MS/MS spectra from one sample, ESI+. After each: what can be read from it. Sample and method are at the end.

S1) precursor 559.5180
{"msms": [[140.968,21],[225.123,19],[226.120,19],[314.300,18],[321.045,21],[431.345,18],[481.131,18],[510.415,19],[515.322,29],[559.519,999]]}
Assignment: Ion formula probably C34H68N2NaO2+. Another ion of the same compound would help confirm this. Eluted at 627 s.

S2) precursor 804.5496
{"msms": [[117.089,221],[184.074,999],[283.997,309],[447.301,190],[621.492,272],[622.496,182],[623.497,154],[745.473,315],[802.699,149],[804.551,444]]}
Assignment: Neutral losses: C3H9N to 745.473. Eluted at 625 s.

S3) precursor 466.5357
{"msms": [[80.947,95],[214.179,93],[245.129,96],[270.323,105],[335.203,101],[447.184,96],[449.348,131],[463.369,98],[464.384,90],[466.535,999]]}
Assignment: Ion formula probably C32H68N+. This scan alone may not settle the call. Eluted at 627 s.

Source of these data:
MS platform: maXis
This injection: run type: blank
Dataset: CF Strains ASM Media
